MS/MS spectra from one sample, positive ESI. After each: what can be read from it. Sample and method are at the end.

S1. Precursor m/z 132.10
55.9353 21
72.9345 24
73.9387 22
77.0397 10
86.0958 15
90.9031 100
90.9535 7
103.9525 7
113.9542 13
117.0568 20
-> No confident match or formula. Observed at 4.1 min.

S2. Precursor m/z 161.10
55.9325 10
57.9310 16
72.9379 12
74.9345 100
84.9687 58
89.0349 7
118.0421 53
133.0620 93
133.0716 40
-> Reads as inorganic or metal-containing ion. This scan alone may not settle the call. (p = 0.78). Observed at 4.1 min.

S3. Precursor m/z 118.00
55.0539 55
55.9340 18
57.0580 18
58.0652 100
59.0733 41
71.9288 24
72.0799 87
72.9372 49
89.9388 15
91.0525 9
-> Reads as inorganic or metal-containing ion. This scan alone may not settle the call. (p = 0.78). Observed at 4.1 min.

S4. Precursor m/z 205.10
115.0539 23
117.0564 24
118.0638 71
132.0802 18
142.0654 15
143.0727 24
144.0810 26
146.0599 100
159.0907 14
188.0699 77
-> Low-mass fragments fit 115.0539 C9H7+. Observed at 4.1 min.

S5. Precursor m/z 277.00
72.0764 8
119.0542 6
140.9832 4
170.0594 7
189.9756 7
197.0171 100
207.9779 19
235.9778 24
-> Reads as inorganic or metal-containing ion. This scan alone may not settle the call. (p = 0.78). Observed at 4.1 min.

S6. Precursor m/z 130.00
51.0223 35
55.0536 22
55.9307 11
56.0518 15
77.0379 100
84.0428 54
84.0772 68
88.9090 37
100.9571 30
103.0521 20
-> Reads as inorganic or metal-containing ion. This scan alone may not settle the call. (p = 0.78). Observed at 4.1 min.

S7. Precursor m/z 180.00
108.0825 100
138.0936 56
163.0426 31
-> Reads as inorganic or metal-containing ion. This scan alone may not settle the call. (p = 0.78). Observed at 4.1 min.

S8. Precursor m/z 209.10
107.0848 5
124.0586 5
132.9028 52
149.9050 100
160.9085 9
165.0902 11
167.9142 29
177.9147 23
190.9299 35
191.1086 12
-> Reads as inorganic or metal-containing ion. (p = 0.80). Observed at 4.1 min.

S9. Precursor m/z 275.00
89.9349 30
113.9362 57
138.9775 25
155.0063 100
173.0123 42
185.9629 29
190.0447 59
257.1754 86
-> Reads as inorganic or metal-containing ion. This scan alone may not settle the call. (p = 0.78). Observed at 4.1 min.

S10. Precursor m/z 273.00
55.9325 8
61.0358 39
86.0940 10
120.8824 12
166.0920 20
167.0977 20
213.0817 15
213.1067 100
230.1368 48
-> Reads as inorganic or metal-containing ion. This scan alone may not settle the call. (p = 0.78). Observed at 4.1 min.

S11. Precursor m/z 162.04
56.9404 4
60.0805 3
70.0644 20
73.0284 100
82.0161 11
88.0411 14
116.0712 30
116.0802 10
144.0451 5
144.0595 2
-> Low-mass fragments fit 73.0284 C3H5O2+. Observed at 4.1 min.

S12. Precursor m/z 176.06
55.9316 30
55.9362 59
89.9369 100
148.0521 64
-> Reads as inorganic or metal-containing ion. This scan alone may not settle the call. (p = 0.78). Observed at 4.1 min.

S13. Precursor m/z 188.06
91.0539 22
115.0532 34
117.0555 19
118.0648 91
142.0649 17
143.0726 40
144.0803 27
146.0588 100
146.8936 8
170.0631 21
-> Reads as inorganic or metal-containing ion. This scan alone may not settle the call. (p = 0.78). Observed at 4.1 min.

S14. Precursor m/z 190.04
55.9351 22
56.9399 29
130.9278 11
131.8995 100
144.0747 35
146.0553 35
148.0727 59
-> Reads as inorganic or metal-containing ion. This scan alone may not settle the call. (p = 0.78). Observed at 4.1 min.

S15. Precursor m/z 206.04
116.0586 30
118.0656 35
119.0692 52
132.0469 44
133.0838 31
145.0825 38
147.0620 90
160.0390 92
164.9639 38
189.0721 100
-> Reads as siloxane background ion. This scan alone may not settle the call. (p = 0.93). Observed at 4.1 min.

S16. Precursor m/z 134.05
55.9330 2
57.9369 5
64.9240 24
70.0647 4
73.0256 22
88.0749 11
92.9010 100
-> Reads as inorganic or metal-containing ion. This scan alone may not settle the call. (p = 0.78). Observed at 4.1 min.

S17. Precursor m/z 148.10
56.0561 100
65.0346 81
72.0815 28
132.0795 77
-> Reads as inorganic or metal-containing ion. This scan alone may not settle the call. (p = 0.78). Observed at 4.1 min.

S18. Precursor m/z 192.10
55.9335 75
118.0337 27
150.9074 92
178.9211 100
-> Reads as inorganic or metal-containing ion. This scan alone may not settle the call. (p = 0.78). Observed at 4.1 min.

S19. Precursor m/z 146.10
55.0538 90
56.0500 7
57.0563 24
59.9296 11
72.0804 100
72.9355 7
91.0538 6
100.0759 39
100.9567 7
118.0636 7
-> Reads as inorganic or metal-containing ion. This scan alone may not settle the call. (p = 0.78). Observed at 4.1 min.

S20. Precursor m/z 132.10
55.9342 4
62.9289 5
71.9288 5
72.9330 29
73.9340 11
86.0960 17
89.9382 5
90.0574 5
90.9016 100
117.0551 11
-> Low-mass fragments fit 86.0960 C5H12N+. Possible markers: 86.0960 (leucine or isoleucine immonium). The spectrum may be mixed. Observed at 4.1 min.

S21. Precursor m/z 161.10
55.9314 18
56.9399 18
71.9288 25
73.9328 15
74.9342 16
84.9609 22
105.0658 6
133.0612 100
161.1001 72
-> Reads as inorganic or metal-containing ion. This scan alone may not settle the call. (p = 0.78). Observed at 4.1 min.

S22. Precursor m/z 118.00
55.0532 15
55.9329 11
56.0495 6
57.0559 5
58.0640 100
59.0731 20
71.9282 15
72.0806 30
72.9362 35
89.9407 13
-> Reads as inorganic or metal-containing ion. This scan alone may not settle the call. (p = 0.78). Observed at 4.1 min.

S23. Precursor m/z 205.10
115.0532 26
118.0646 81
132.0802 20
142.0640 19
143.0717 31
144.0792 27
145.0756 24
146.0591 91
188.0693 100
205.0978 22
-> Unassigned. Observed at 4.1 min.

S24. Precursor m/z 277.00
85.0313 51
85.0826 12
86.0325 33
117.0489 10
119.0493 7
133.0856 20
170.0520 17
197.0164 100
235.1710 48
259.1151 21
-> Reads as inorganic or metal-containing ion. This scan alone may not settle the call. (p = 0.78). Observed at 4.1 min.

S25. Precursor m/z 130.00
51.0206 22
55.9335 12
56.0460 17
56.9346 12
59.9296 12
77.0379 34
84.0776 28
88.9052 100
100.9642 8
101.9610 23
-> Reads as inorganic or metal-containing ion. This scan alone may not settle the call. (p = 0.78). Observed at 4.1 min.

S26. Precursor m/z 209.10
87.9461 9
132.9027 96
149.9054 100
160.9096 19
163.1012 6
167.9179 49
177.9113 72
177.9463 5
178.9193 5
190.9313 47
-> Reads as inorganic or metal-containing ion. (p = 0.80). Observed at 4.1 min.

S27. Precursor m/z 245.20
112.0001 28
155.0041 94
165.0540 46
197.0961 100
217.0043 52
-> Reads as inorganic or metal-containing ion. This scan alone may not settle the call. (p = 0.78). Observed at 4.1 min.

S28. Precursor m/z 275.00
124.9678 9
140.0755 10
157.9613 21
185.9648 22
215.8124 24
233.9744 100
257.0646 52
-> Reads as inorganic or metal-containing ion. This scan alone may not settle the call. (p = 0.78) The spectrum may be mixed. Observed at 4.1 min.

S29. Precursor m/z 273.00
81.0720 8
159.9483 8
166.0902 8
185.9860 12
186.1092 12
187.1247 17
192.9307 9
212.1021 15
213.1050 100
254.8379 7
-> Reads as inorganic or metal-containing ion. This scan alone may not settle the call. (p = 0.78). Observed at 4.1 min.

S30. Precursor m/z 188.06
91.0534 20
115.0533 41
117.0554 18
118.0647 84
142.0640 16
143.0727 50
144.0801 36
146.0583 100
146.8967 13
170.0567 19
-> Reads as inorganic or metal-containing ion. This scan alone may not settle the call. (p = 0.78). Observed at 4.2 min.

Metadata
Organism: Mus musculus
MS platform: ABI Sciex 5600 TripleTOF
Study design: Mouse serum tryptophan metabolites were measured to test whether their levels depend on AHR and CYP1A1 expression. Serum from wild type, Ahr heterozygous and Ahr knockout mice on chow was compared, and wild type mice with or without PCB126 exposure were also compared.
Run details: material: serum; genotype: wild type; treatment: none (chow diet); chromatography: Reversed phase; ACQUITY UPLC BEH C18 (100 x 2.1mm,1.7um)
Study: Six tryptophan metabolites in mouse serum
